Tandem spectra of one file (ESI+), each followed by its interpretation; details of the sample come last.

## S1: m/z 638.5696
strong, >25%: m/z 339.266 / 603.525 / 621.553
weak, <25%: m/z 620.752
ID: Ion formula probably C39H76NO5+. This scan alone may not settle the call. Retention time: 1403 s.

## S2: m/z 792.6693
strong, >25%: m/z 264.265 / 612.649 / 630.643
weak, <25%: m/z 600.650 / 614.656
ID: Ion formula probably C48H90NO7+. This scan alone may not settle the call. Retention time: 1409 s.

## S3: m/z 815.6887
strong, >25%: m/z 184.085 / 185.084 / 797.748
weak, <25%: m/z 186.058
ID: Likely the lipid SM 42:2;O2 (C47H93N2O6P, [M+H]+). What was isolated is the M+2 isotope of that ion. Retention time: 1411 s.

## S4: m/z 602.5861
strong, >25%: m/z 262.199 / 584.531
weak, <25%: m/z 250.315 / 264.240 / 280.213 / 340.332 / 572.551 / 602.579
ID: The ion is C40H76NO2+. This scan alone may not settle the call. Much of the strong signal is not assigned to this ion. Retention time: 1424 s.

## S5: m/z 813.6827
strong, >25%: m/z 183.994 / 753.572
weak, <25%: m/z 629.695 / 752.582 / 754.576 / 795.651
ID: Ion formula probably C47H94N2O6P+. This scan alone may not settle the call. Retention time: 1425 s.

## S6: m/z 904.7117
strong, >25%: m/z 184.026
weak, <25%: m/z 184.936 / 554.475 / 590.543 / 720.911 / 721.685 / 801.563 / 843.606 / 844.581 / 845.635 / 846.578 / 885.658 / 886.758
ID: Ion formula probably C54H99NO7P+. This scan alone may not settle the call. Retention time: 1435 s.

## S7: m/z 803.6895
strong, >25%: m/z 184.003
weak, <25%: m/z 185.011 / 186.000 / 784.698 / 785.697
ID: Ion formula probably C46H94N2O6P+. What was isolated is the M+2 isotope of that ion. Retention time: 1437 s.

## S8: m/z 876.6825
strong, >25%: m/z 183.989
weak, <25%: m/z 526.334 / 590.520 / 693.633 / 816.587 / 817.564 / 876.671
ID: Ion formula probably C52H95NO7P+. This scan alone may not settle the call. Retention time: 1438 s.

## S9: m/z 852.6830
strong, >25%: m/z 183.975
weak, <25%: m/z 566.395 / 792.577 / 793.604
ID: Ion formula probably C50H95NO7P+. This scan alone may not settle the call. Retention time: 1441 s.

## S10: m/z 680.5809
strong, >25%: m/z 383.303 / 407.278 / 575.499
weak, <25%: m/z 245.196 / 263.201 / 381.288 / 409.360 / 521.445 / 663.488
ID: Ion formula probably C41H78NO6+. Retention time: 1442 s.

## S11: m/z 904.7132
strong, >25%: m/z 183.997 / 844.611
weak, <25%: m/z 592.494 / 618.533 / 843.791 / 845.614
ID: Ion formula probably C54H99NO7P+. This scan alone may not settle the call. Much of the strong signal is not assigned to this ion. Retention time: 1444 s.

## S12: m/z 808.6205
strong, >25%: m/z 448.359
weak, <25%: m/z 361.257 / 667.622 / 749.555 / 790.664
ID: The ion is C47H87NO7P+. This scan alone may not settle the call. Retention time: 1447 s.

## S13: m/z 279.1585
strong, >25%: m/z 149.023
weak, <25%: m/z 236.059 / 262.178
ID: Likely formula C16H22O4 ([M+H]+, ion C16H23O4+). Class: Benzene and substituted derivatives. Retention time: 1447 s.
Structure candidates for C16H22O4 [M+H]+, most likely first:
Dibutyl phthalate, CCCCOC(=O)c1ccccc1C(=O)OCCCC, p=0.27
Diisobutyl phthalate, CC(C)COC(=O)c1ccccc1C(=O)OCC(C)C, p=0.07
Octyl hydrogen phthalate, CCCCCCCCOC(=O)c1ccccc1C(=O)O, p=0.07
something else, p=0.59

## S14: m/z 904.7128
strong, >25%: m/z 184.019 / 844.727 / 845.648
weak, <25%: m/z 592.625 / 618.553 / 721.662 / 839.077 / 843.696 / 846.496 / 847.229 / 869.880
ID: Ion formula probably C54H99NO7P+. This scan alone may not settle the call. Much of the strong signal is not assigned to this ion. Retention time: 1454 s.

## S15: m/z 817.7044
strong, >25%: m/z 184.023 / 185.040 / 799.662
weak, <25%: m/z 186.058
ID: Ion formula probably C47H96N2O6P+. What was isolated is the M+2 isotope of that ion. Retention time: 1456 s.

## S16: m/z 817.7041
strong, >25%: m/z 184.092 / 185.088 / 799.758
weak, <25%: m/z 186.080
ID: Ion formula probably C47H96N2O6P+. What was isolated is the M+2 isotope of that ion. Retention time: 1465 s.

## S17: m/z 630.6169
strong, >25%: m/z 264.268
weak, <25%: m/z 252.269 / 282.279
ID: Assigned ions: 282.279 C18H36NO+, 264.268 C18H34N+, 252.269 C17H34N+. A weak lead: Cer 42:2;O2, C42H81NO3, [M+H-H2O]+. Retention time: 1465 s.

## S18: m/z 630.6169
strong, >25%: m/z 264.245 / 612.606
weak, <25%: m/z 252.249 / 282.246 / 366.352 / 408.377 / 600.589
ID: Ion formula probably C42H80NO2+. This scan alone may not settle the call. Retention time: 1465 s.

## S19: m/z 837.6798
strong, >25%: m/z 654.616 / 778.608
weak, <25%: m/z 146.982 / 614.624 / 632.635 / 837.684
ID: Main product ions: 778.608 C44H86NNaO6P+, 146.982 C2H5NaO4P+. Likely the lipid SM 42:1;O2 (C47H95N2O6P, [M+Na]+). Retention time: 1467 s.

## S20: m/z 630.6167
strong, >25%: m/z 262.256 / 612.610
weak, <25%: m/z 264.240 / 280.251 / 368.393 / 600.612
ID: Likely formula C42H81NO3 ([M+H-H2O]+, ion C42H80NO2+). This scan alone may not settle the call. Retention time: 1474 s.

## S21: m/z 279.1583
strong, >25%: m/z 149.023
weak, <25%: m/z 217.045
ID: Likely formula C16H22O4 ([M+H]+, ion C16H23O4+). Retention time: 1475 s.
Structure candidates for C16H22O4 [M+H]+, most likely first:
Dibutyl phthalate, CCCCOC(=O)c1ccccc1C(=O)OCCCC, p=0.27
Diisobutyl phthalate, CC(C)COC(=O)c1ccccc1C(=O)OCC(C)C, p=0.07
Octyl hydrogen phthalate, CCCCCCCCOC(=O)c1ccccc1C(=O)O, p=0.07
something else, p=0.59

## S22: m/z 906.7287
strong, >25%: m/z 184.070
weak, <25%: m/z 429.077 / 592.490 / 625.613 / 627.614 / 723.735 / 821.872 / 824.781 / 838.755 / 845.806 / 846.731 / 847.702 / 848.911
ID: Ion formula probably C54H101NO7P+. Retention time: 1477 s.

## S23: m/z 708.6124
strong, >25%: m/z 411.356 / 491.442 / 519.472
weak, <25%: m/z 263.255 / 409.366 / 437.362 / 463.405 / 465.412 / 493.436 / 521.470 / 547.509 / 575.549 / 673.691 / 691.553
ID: The ion is C43H82NO6+. This scan alone may not settle the call. Retention time: 1478 s.

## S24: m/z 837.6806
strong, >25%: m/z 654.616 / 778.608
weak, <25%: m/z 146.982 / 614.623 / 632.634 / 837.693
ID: Main product ions: 778.608 C44H86NNaO6P+, 146.982 C2H5NaO4P+. Likely the lipid SM 42:1;O2 (C47H95N2O6P, [M+Na]+). Retention time: 1480 s.

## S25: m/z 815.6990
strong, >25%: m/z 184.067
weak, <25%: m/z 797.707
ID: Ion formula probably C47H96N2O6P+. Much of the strong signal is not assigned to this ion. Retention time: 1482 s.

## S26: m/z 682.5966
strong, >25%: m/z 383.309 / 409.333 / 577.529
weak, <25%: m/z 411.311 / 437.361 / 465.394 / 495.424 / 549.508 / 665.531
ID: The ion is C41H80NO6+. This scan alone may not settle the call. Retention time: 1483 s.

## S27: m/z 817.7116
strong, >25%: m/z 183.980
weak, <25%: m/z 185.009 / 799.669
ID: Ion formula probably C47H98N2O6P+. This scan alone may not settle the call. Retention time: 1485 s.

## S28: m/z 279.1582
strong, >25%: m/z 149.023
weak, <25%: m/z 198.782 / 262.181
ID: Likely formula C16H22O4 ([M+H]+, ion C16H23O4+). Retention time: 1485 s.
Structure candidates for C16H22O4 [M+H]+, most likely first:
Diisobutyl phthalate, CC(C)COC(=O)c1ccccc1C(=O)OCC(C)C, p=0.29
Dibutyl phthalate, CCCCOC(=O)c1ccccc1C(=O)OCCCC, p=0.08
Octyl hydrogen phthalate, CCCCCCCCOC(=O)c1ccccc1C(=O)O, p=0.07
MEHP, CCCCC(CC)COC(=O)c1ccccc1C(=O)O, p=0.05
something else, p=0.51

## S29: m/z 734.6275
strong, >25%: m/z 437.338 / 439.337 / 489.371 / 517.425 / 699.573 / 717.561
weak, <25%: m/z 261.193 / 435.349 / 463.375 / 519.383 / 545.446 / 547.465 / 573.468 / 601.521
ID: Likely formula C45H80O6 ([M+NH4]+, ion C45H84NO6+). Much of the strong signal is not assigned to this ion. Retention time: 1489 s.

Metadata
Organism: Homo sapiens
Instrument: LTQ Velos ETD
Run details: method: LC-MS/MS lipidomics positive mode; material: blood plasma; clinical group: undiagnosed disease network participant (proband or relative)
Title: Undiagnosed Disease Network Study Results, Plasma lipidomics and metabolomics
